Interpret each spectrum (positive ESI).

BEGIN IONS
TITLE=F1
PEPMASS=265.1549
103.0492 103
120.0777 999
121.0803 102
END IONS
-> Likely formula C14H20N2O3 ([M+H]+, ion C14H21N2O3+). Elutes at 167 s.

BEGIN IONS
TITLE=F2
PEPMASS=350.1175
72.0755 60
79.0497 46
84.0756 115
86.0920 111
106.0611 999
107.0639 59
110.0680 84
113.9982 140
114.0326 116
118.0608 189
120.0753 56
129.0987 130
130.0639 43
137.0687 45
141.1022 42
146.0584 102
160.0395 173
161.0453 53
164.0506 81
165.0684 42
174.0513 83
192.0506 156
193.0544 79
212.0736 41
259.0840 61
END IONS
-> Likely Ampicillin, CC1(C)SC2C(NC(=O)C(N)c3ccccc3)C(=O)N2C1C(=O)O or a close isomer (C16H19N3O4S, [M+H]+). This scan alone may not settle the call. Elutes at 190 s.
Ranked candidates for C16H19N3O4S [M+H]+: 73% Ampicillin, CC1(C)SC2C(NC(=O)C(N)c3ccccc3)C(=O)N2C1C(=O)O; 3% CC1(C(=O)O)CSC2C(NC(=O)C(N)c3ccccc3)C(=O)N2C1; 3% CC1(C)SC(=O)C(NC(=O)C(N)c2ccccc2)=CNC1C(=O)O; 21% none of these

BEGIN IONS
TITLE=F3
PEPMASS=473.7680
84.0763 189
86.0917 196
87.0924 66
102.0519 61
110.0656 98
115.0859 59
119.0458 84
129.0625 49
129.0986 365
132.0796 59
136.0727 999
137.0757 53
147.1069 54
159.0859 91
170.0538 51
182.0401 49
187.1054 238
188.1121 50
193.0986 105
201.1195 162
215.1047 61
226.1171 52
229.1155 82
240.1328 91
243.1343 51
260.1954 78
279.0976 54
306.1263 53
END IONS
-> Small ions: 132.0796 C9H10N+, 115.0859 C5H11N2O+. Elutes at 207 s.

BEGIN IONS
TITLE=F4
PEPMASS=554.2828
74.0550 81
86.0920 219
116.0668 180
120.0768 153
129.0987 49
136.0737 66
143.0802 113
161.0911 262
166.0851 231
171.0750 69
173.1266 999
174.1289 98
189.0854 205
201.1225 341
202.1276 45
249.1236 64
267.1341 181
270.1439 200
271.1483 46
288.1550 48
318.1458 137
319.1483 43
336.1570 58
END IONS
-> Likely formula C25H39N5O9 ([M+H]+, ion C25H40N5O9+). Elutes at 221 s.
Ranked candidates for C25H39N5O9 [M+H]+: 7% CC(C)CC(NC(=O)C(N)CO)C(=O)NC(CO)C(=O)NC(C(=O)NC(Cc1ccccc1)C(=O)O)C(C)O (in silico); 4% CCC(C)C(NC(=O)C(N)CO)C(=O)NC(CO)C(=O)NC(C(=O)NC(Cc1ccccc1)C(=O)O)C(C)O (in silico); 89% none of these

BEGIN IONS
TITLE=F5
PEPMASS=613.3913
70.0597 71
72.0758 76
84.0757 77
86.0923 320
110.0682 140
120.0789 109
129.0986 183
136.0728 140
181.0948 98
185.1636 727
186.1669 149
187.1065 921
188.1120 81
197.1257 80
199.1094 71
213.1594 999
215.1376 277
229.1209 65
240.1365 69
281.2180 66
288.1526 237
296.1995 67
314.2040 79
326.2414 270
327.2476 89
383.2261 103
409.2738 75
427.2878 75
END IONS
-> Likely formula C29H52N6O8 ([M+H]+, ion C29H53N6O8+). Elutes at 231 s.

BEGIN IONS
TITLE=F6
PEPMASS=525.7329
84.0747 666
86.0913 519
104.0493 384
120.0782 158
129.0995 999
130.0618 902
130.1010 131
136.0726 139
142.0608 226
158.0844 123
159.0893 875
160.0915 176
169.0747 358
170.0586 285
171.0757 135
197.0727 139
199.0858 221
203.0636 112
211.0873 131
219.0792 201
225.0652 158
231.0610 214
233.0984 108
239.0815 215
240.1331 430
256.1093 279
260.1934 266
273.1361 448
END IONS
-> Small ions: 171.0757 C7H11N2O3+, 104.0493 C7H6N+. Elutes at 239 s.

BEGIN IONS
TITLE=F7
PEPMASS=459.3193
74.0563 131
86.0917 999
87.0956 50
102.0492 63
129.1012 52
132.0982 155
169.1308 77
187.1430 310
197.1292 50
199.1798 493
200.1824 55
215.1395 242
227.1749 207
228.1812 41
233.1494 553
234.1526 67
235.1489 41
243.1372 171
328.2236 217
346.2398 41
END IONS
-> Likely formula C22H42N4O6 ([M+H]+, ion C22H43N4O6+). Likely class: Polypeptides. Elutes at 253 s.

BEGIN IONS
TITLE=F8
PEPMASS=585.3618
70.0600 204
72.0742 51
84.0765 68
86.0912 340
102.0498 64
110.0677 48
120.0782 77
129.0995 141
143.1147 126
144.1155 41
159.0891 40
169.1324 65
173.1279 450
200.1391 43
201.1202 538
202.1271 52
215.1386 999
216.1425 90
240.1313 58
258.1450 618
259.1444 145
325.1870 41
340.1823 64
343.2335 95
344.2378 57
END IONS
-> Likely formula C27H48N6O8 ([M+H]+, ion C27H49N6O8+). This scan alone may not settle the call. Elutes at 256 s.

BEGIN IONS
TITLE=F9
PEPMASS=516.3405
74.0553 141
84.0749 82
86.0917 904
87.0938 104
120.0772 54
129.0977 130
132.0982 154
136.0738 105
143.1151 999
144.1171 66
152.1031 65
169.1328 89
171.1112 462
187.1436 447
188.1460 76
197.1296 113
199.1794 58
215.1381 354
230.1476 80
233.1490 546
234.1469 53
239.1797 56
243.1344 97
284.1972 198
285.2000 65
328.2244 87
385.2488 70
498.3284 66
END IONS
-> Assigned ions: 233.1490 C10H21N2O4+, 215.1381 C10H19N2O3+, 187.1436 C9H19N2O2+. Likely formula C24H45N5O7 ([M+H]+, ion C24H46N5O7+). Elutes at 269 s.

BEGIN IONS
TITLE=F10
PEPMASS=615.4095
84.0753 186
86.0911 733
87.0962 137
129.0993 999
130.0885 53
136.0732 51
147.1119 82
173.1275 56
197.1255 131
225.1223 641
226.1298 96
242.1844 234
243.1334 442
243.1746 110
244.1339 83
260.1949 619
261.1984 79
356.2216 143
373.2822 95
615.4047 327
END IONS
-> Likely formula C29H54N6O8 ([M+H]+, ion C29H55N6O8+). Elutes at 275 s.

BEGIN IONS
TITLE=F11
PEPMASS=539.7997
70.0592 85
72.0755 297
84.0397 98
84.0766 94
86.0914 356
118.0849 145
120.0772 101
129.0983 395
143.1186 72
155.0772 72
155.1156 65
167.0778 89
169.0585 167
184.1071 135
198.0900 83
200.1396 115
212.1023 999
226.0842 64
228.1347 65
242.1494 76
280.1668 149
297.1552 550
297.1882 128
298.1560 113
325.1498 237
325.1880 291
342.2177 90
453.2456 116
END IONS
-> Small ions: 143.1186 C7H15N2O+. Elutes at 276 s.

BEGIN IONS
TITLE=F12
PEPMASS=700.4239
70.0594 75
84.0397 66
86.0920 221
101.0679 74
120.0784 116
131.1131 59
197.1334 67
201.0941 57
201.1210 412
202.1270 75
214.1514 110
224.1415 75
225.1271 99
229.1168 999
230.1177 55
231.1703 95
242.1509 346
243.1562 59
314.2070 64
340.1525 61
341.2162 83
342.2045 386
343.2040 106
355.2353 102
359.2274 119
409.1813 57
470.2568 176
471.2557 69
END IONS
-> Likely formula C32H57N7O10 ([M+H]+, ion C32H58N7O10+). Elutes at 295 s.

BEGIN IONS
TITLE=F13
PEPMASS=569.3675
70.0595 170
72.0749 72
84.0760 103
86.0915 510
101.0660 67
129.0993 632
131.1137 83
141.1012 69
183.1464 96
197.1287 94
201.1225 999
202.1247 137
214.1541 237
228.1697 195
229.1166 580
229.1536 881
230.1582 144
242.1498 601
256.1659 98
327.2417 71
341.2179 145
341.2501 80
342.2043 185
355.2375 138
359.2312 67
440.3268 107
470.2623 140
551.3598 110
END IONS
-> Likely formula C27H48N6O7 ([M+H]+, ion C27H49N6O7+). Elutes at 314 s.

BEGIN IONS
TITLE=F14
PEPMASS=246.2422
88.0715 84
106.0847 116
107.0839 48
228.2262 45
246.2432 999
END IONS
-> Best ion formula, uncertain: C14H32NO2+. Elutes at 324 s.

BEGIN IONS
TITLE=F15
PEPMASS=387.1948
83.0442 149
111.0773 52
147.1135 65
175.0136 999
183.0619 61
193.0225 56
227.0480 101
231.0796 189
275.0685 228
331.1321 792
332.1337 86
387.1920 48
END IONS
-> Best ion formula, uncertain: C21H27N2O5+. This scan alone may not settle the call. Elutes at 405 s.

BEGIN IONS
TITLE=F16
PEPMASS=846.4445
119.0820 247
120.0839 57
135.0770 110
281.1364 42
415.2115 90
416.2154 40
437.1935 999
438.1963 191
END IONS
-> Best ion formula, uncertain: C48H64NO12+. Another ion of the same compound would help confirm this. Elutes at 412 s.

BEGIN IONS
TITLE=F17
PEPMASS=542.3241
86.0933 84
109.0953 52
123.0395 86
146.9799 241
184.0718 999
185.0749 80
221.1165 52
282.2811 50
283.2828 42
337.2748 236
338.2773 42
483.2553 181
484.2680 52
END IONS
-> Best ion formula, uncertain: C26H50NNaO7P+. Elutes at 444 s.

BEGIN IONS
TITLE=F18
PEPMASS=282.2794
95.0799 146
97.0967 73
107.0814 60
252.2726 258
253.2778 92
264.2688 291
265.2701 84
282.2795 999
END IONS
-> Best ion formula, uncertain: C18H36NO+. Possibly formed in the source. Elutes at 445 s.

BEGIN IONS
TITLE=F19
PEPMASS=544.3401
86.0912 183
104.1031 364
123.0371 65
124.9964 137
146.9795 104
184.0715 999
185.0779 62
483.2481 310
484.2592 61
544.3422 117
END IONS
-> Ion formula C28H51NO7P+; adduct and structure open. This scan alone may not settle the call. Elutes at 451 s.

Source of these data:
Organism: Homo sapiens
Instrument: maXis
This injection: method: Bruker maXis Impact II, C18 reversed-phase LC-MS/MS; extract: ethyl acetate and methanol; clinical group: cystic fibrosis; material: sputum
Project: Longitudinal CF Sputum Samples
